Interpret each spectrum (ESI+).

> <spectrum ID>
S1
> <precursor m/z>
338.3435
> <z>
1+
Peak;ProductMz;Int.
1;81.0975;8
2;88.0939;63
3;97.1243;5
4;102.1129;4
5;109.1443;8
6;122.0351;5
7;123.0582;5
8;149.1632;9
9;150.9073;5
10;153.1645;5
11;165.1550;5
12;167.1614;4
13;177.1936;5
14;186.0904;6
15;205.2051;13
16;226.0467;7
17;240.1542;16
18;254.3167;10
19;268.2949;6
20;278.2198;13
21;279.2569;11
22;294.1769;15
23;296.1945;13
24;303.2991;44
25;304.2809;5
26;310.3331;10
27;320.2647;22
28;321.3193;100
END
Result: Ion formula probably C22H44NO+. Some main peaks are unassigned, so the spectrum may be mixed. Retention 10.3 min.

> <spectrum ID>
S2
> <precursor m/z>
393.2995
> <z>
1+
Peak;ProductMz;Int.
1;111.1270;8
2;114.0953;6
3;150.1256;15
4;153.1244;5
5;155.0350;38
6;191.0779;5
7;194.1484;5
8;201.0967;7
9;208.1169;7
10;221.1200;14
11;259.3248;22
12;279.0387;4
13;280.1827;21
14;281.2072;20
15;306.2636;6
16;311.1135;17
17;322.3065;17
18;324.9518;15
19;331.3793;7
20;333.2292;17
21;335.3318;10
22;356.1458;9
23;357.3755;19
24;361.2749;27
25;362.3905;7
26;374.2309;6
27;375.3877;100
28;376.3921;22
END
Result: The ion is C22H42NaO4+. Another ion of the same compound would help confirm this. Some main peaks are unassigned, so the spectrum may be mixed. Retention 10.7 min.

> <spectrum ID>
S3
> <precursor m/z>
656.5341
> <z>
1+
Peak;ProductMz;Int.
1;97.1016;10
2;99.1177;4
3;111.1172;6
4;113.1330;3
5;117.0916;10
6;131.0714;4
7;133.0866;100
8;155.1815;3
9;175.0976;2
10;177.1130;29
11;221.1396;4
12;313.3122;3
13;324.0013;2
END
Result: [M+NH4]+ of C34H70O10; a weak lead is CCCCCCCCCCCCCCCCOCCOCCOCCOCCOCCOCCOCCOCCOCCO or something close to it. Class: Organooxygen compounds. Estimated probability 0.62. Retention 10.4 min.
Fragment ions: 97.1016 C7H13+ | 111.1172 C8H15+ | 117.0916 C6H13O2+ | 131.0714 C6H11O3+
Chance of each structure for C34H70O10 [M+NH4]+: CCCCCCCCCCCCCCCCOCCOCCOCCOCCOCCOCCOCCOCCOCCO (0.62) | other (0.38)

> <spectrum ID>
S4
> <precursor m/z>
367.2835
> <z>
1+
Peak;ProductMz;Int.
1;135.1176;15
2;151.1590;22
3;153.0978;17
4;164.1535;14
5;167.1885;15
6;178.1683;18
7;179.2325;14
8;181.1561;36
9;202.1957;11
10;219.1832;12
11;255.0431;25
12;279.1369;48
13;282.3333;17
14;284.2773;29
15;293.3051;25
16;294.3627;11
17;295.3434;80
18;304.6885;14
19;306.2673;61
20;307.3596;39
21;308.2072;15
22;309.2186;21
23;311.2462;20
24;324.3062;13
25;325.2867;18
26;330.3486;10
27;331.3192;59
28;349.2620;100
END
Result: Ion formula probably C20H40NaO4+. Another ion of the same compound would help confirm this. Some main peaks are unassigned, so the spectrum may be mixed. Retention 10.5 min.

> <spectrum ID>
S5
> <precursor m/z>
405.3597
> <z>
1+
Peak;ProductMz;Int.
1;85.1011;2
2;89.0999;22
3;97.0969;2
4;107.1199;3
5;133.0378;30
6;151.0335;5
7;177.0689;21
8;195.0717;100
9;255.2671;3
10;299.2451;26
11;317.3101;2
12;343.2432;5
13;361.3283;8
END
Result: The ion is C23H49O5+. A better scan would help confirm this. Some main peaks are unassigned, so the spectrum may be mixed. Retention 10.5 min.

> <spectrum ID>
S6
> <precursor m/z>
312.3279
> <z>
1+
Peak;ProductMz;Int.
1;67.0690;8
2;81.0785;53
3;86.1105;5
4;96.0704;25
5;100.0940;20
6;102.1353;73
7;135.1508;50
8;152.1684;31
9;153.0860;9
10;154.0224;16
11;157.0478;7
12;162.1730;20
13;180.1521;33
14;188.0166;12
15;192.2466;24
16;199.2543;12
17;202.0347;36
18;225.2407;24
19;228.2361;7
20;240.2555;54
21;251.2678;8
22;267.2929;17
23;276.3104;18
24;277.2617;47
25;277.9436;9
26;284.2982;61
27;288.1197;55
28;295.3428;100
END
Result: Ion formula probably C20H42NO+. A better scan would help confirm this. Some main peaks are unassigned, so the spectrum may be mixed. Retention 10.7 min.

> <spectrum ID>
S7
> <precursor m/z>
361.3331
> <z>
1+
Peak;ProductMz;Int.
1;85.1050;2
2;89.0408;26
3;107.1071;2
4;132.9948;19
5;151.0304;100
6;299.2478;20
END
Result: The ion is C21H45O4+. A better scan would help confirm this. Some main peaks are unassigned, so the spectrum may be mixed. Retention 10.9 min.

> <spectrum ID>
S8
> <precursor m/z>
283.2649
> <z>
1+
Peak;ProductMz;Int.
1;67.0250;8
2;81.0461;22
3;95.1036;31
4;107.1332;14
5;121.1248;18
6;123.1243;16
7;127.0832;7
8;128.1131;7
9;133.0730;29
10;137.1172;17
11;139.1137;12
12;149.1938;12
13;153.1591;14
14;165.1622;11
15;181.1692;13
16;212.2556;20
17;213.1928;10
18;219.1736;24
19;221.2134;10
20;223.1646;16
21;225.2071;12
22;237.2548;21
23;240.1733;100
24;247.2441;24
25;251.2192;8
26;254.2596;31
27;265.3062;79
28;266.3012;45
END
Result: Ion formula probably C18H35O2+. A better scan would help confirm this. Some main peaks are unassigned, so the spectrum may be mixed. Retention 10.5 min.

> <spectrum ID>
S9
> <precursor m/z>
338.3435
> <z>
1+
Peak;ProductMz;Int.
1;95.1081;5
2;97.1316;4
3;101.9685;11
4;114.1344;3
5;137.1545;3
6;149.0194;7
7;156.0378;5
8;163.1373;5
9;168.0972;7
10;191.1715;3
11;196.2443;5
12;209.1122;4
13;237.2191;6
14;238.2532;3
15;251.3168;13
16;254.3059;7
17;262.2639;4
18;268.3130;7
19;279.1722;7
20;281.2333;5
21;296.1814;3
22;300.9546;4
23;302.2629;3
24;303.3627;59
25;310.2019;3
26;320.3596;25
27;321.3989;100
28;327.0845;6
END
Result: Ion formula probably C22H44NO+. A better scan would help confirm this. Some main peaks are unassigned, so the spectrum may be mixed. Retention 10.7 min.

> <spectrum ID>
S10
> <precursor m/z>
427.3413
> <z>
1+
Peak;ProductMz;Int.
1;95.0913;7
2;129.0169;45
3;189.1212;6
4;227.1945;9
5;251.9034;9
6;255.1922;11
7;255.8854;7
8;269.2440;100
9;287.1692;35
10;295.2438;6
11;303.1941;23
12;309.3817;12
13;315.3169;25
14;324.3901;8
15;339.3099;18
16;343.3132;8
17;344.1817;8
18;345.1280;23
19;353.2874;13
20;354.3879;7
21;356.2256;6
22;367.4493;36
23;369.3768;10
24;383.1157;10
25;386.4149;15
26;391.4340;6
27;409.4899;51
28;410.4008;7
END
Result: The ion is C23H48NaO5+. Another ion of the same compound would help confirm this. Retention 10.5 min.

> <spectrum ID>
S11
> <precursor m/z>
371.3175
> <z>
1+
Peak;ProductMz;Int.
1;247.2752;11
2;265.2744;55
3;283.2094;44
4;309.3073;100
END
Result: The ion is C22H43O4+. A better scan would help confirm this. Some main peaks are unassigned, so the spectrum may be mixed. Retention 10.8 min.

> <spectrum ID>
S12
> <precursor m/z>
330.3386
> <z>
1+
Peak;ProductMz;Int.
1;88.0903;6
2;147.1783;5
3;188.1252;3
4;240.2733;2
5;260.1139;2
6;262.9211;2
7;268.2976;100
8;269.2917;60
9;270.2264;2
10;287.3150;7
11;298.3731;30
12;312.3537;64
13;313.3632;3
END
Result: The ion is C20H44NO2+. A better scan would help confirm this. Some main peaks are unassigned, so the spectrum may be mixed. Retention 10.8 min.

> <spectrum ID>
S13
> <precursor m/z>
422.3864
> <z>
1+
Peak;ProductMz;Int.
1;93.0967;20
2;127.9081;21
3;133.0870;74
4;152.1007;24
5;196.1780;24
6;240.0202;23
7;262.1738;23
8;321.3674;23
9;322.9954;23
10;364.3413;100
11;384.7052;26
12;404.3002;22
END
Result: Ion formula probably C23H52NO5+. A better scan would help confirm this. Retention 10.5 min.

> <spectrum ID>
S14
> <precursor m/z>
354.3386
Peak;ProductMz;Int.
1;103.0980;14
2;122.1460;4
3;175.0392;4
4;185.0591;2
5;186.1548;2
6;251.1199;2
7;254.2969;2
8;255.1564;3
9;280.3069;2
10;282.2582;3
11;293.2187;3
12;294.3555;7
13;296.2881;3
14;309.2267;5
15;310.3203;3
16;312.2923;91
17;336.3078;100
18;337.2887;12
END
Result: Ion formula probably C22H44NO2+. Some main peaks are unassigned, so the spectrum may be mixed. Retention 10.7 min.

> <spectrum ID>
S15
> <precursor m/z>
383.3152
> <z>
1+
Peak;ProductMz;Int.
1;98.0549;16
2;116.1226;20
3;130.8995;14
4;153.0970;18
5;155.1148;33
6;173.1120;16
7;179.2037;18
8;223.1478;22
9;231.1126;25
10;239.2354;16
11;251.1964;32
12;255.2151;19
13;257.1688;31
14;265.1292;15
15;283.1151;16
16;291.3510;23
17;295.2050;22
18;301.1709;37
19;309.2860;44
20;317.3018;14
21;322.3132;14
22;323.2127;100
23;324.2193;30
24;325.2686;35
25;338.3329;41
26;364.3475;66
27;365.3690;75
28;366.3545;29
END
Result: The ion is C21H44NaO4+. Another ion of the same compound would help confirm this. Some main peaks are unassigned, so the spectrum may be mixed. Retention 10.8 min.

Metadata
Species: Homo sapiens
Instrument: LTQ Orbitrap Velos
Study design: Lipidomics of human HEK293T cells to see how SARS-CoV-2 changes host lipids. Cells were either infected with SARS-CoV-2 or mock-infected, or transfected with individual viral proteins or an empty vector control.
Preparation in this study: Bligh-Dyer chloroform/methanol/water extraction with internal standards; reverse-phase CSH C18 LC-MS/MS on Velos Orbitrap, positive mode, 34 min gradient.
Sample: treatment: viral protein orf9b plasmid; time: 48 h; material: cells; strain: HEK293T
Dataset: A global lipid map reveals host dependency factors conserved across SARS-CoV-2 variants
